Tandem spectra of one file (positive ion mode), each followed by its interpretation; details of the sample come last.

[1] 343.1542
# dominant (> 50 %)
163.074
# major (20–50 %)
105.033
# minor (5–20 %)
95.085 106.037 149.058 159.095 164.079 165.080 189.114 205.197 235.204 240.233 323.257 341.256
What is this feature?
Tentatively Di(propylene glycol) dibenzoate, CC(COCC(C)OC(=O)c1ccccc1)OC(=O)c1ccccc1 or a related isomer (C20H22O5, [M+H]+). Observed at 341 s.
Candidates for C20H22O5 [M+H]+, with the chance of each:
- 0.43 Di(propylene glycol) dibenzoate, CC(COCC(C)OC(=O)c1ccccc1)OC(=O)c1ccccc1
- 0.06 3-(3-benzoyloxypropoxy)propyl benzoate, O=C(OCCCOCCCOC(=O)c1ccccc1)c1ccccc1
- 0.06 2-(2-benzoyloxypropoxy)propyl benzoate, CC(COC(=O)c1ccccc1)OCC(C)OC(=O)c1ccccc1
- 0.45 other
Fragment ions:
- m/z 163.074 C10H11O2+
- m/z 149.058 C9H9O2+
- m/z 105.033 C7H5O+
- m/z 95.085 C7H11+

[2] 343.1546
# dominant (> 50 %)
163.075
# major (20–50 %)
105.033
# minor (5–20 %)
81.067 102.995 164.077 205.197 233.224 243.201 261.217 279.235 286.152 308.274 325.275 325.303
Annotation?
Likely Di(propylene glycol) dibenzoate, CC(COCC(C)OC(=O)c1ccccc1)OC(=O)c1ccccc1 or a close isomer (C20H22O5, [M+H]+). Class: Benzene and substituted derivatives. Observed at 462 s.
Candidates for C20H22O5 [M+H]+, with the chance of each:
- 0.43 Di(propylene glycol) dibenzoate, CC(COCC(C)OC(=O)c1ccccc1)OC(=O)c1ccccc1
- 0.05 2-(2-benzoyloxypropoxy)propyl benzoate, CC(COC(=O)c1ccccc1)OCC(C)OC(=O)c1ccccc1
- 0.05 3-(3-benzoyloxypropoxy)propyl benzoate, O=C(OCCCOCCCOC(=O)c1ccccc1)c1ccccc1
- 0.47 other
Fragment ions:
- m/z 163.075 C10H11O2+
- m/z 105.033 C7H5O+

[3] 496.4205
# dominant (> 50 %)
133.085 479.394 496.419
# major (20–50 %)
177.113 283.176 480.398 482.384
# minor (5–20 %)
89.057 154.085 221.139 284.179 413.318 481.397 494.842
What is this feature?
Tentatively 3,6,9,12,15,18-Hexaoxadotriacontan-1-ol, CCCCCCCCCCCCCCOCCOCCOCCOCCOCCOCCO or a related isomer (C26H54O7, [M+NH4]+). Observed at 435 s.
Candidates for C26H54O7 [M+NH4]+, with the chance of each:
- 0.51 3,6,9,12,15,18-Hexaoxadotriacontan-1-ol, CCCCCCCCCCCCCCOCCOCCOCCOCCOCCOCCO
- 0.49 other
Fragment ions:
- m/z 496.419 C26H58NO7+ (precursor)
- m/z 479.394 C26H55O7+ (loss of NH3)
- m/z 283.176 C12H27O7+
- m/z 154.085 C8H12NO2+

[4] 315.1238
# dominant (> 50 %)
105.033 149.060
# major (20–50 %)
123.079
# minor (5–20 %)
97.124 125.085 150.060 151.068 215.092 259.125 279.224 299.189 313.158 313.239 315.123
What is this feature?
Tentatively Diethylene glycol dibenzoate, O=C(OCCOCCOC(=O)c1ccccc1)c1ccccc1 (C18H18O5, [M+H]+). Observed at 569 s.

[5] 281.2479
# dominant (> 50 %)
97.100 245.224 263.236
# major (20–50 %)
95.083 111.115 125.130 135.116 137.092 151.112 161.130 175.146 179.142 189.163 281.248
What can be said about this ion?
The ion is C18H33O2+. A better scan would help confirm this. Observed at 376 s.
Fragment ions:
- m/z 281.248 C18H33O2+ (precursor)
- m/z 263.236 C18H31O+ (loss of H2O)
- m/z 245.224 C18H29+ (loss of 2 H2O)
- m/z 179.142 C12H19O+
- m/z 151.112 C10H15O+
- m/z 135.116 C10H15+
- m/z 97.100 C7H13+

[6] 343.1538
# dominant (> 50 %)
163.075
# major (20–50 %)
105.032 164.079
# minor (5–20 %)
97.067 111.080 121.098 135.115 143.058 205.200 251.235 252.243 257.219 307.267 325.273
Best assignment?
Tentatively Di(propylene glycol) dibenzoate, CC(COCC(C)OC(=O)c1ccccc1)OC(=O)c1ccccc1 (C20H22O5, [M+H]+). Class: Benzene and substituted derivatives. Observed at 431 s.
Candidates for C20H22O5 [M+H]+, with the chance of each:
- 0.54 Di(propylene glycol) dibenzoate, CC(COCC(C)OC(=O)c1ccccc1)OC(=O)c1ccccc1
- 0.08 2-(2-benzoyloxypropoxy)propyl benzoate, CC(COC(=O)c1ccccc1)OCC(C)OC(=O)c1ccccc1
- 0.06 3-(3-benzoyloxypropoxy)propyl benzoate, O=C(OCCCOCCCOC(=O)c1ccccc1)c1ccccc1
- 0.32 other
Fragment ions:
- m/z 163.075 C10H11O2+
- m/z 111.080 C7H11O+
- m/z 105.032 C7H5O+

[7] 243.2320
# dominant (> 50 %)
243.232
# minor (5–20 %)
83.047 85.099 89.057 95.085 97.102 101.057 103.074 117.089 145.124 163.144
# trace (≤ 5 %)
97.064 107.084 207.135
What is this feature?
The ion is C15H31O2+. Observed at 444 s.

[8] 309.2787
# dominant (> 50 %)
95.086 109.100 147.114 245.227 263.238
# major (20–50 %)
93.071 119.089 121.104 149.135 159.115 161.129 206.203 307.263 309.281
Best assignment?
Ion formula probably C20H37O2+. Some main peaks are unassigned, so the spectrum may be mixed. Observed at 451 s.

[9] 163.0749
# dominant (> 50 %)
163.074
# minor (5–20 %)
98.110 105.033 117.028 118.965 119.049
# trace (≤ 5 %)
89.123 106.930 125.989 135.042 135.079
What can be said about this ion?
Ion formula probably C10H11O2+. Observed at 347 s.

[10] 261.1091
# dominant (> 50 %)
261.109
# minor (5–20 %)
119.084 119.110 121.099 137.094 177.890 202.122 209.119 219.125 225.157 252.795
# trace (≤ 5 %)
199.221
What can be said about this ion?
Ion formula probably C13H18NaO4+. Another ion of the same compound would help confirm this. Observed at 487 s.

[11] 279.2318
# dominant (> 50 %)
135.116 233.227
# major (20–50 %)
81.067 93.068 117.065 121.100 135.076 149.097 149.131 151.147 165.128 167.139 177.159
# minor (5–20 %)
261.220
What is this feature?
The ion is C18H31O2+. Observed at 395 s.

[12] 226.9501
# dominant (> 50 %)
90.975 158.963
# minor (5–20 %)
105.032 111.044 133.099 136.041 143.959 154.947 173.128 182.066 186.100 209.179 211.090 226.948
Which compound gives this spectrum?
Likely salt cluster ion: C3HO4F3Na3+. A better scan would help confirm this. Observed at 592 s.

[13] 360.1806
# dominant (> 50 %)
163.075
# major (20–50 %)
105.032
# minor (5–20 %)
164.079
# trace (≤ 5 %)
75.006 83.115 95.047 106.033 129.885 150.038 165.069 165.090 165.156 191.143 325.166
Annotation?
The ion is C20H26NO5+. A better scan would help confirm this. Observed at 529 s.
Fragment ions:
- m/z 163.075 C10H11O2+

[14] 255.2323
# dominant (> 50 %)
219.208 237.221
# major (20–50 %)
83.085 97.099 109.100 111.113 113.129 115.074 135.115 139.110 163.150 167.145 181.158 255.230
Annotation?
The ion is C16H31O2+. Some main peaks are unassigned, so the spectrum may be mixed. Observed at 349 s.

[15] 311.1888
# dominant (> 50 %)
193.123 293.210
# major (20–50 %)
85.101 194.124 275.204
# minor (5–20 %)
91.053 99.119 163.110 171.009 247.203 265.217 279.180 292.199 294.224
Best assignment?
Small ions: 85.101 C6H13+. Observed at 350 s.

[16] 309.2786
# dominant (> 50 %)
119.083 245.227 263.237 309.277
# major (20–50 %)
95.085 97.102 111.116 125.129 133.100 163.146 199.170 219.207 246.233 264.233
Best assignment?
Likely the lipid FA 18:2 ethyl ester (C20H36O2, [M+H]+). Observed at 448 s.

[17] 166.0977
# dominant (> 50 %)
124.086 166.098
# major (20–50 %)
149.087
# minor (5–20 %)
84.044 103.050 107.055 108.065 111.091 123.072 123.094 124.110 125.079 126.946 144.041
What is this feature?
Ion formula probably C8H12N3O+. Observed at 579 s.

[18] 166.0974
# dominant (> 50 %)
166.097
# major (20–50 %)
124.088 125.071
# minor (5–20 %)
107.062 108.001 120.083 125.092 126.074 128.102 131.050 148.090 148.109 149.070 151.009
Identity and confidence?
Ion formula probably C8H12N3O+. Observed at 570 s.

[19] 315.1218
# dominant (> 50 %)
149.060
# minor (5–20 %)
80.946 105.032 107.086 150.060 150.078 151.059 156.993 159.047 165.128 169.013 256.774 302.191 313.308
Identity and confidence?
Likely Diethylene glycol dibenzoate, O=C(OCCOCCOC(=O)c1ccccc1)c1ccccc1 (C18H18O5, [M+H]+). A better scan would help confirm this. Observed at 527 s.
Candidates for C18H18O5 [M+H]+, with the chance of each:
- 0.74 Diethylene glycol dibenzoate, O=C(OCCOCCOC(=O)c1ccccc1)c1ccccc1
- 0.26 other
Fragment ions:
- m/z 169.013 C7H5O5+
- m/z 151.059 C5H11O5+
- m/z 149.060 C9H9O2+
- m/z 107.086 C8H11+

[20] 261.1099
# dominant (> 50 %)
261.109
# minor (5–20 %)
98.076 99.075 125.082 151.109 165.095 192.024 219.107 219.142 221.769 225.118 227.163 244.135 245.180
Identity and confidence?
The ion is C13H18NaO4+. Another ion of the same compound would help confirm this. Observed at 355 s.

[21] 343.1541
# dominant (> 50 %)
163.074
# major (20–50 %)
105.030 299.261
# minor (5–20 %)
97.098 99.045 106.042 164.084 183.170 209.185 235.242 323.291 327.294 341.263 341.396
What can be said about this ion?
Tentatively Di(propylene glycol) dibenzoate, CC(COCC(C)OC(=O)c1ccccc1)OC(=O)c1ccccc1 or a related isomer (C20H22O5, [M+H]+). Some main peaks are unassigned, so the spectrum may be mixed. Observed at 474 s.

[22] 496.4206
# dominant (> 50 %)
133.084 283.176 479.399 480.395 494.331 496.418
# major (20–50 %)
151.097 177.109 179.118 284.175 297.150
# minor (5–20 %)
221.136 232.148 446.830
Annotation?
Likely formula C26H54O7 ([M+NH4]+, ion C26H58NO7+). Observed at 441 s.

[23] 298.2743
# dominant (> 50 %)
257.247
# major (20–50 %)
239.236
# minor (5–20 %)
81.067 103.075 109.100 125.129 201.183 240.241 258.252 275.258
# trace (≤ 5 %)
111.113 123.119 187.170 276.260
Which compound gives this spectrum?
Ion formula probably C18H36NO2+. Another ion of the same compound would help confirm this. Observed at 465 s.
Fragment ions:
- m/z 257.247 C16H33O2+ (loss of C2H3N)
- m/z 239.236 C16H31O+ (loss of C2H5NO)
- m/z 201.183 C12H25O2+ (loss of C6H11N)
- m/z 103.075 C5H11O2+

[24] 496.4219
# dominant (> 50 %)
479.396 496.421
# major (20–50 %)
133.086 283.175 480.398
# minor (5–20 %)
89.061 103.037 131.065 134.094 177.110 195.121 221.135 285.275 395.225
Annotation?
Ion formula probably C26H58NO7+. A better scan would help confirm this. Observed at 419 s.

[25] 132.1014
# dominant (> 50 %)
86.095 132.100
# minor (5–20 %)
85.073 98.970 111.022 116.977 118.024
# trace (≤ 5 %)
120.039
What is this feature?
Likely formula C6H13NO2 ([M+H]+, ion C6H14NO2+). Class: Carboxylic acids and derivatives. Observed at 484 s.
Candidates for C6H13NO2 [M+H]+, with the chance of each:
- 0.15 Isoleucine, CCC(C)C(N)C(=O)O
- 0.04 Leucine, CC(C)CC(N)C(=O)O
- 0.81 other
Fragment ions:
- m/z 132.100 C6H14NO2+ (precursor)
- m/z 86.095 C5H12N+ (loss of CH2O2)

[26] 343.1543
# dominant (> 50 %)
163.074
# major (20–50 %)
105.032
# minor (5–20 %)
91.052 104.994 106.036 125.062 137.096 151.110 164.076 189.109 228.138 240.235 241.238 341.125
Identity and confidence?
Likely Di(propylene glycol) dibenzoate, CC(COCC(C)OC(=O)c1ccccc1)OC(=O)c1ccccc1 or a close isomer (C20H22O5, [M+H]+). Observed at 325 s.
Candidates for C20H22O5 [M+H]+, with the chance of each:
- 0.43 Di(propylene glycol) dibenzoate, CC(COCC(C)OC(=O)c1ccccc1)OC(=O)c1ccccc1
- 0.05 3-(3-benzoyloxypropoxy)propyl benzoate, O=C(OCCCOCCCOC(=O)c1ccccc1)c1ccccc1
- 0.03 2-(2-benzoyloxypropoxy)propyl benzoate, CC(COC(=O)c1ccccc1)OCC(C)OC(=O)c1ccccc1
- 0.49 other
Fragment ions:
- m/z 163.074 C10H11O2+
- m/z 137.096 C9H13O+
- m/z 105.032 C7H5O+

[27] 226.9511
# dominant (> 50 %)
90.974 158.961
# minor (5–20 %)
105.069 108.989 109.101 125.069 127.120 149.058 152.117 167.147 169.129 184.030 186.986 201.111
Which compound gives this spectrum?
Likely salt cluster ion: C3HO4F3Na3+. A better scan would help confirm this. Observed at 593 s.

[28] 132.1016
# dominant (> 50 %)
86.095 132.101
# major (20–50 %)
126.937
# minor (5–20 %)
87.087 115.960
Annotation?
Ion formula probably C6H14NO2+. Observed at 491 s.

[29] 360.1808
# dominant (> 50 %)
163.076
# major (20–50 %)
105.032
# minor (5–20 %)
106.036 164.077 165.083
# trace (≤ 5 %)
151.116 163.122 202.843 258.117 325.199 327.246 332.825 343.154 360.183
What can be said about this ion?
The ion is C20H26NO5+. A better scan would help confirm this. Observed at 565 s.

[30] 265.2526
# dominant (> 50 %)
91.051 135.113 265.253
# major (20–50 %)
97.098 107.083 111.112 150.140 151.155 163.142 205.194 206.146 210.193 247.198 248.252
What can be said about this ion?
The ion is C18H33O+. Some main peaks are unassigned, so the spectrum may be mixed. Observed at 473 s.

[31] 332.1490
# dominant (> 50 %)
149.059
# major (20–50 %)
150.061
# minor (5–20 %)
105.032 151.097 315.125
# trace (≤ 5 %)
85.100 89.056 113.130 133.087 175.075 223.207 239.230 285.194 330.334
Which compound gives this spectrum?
Ion formula probably C18H22NO5+. Observed at 426 s.
Fragment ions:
- m/z 149.059 C9H9O2+

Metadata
Source: Homo sapiens
Acquired on: maXis
Preparation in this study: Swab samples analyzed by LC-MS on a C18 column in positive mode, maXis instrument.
Study design: Surface skin metabolomics of surfers sampled at different body sites, plus a surfboard sample. Volunteers were each swabbed at nine body sites. The design allows comparison of body sites.
This injection: method: C18 column, positive mode, maXis; material: skin swab, hand
Study: Surferbiome London
Repository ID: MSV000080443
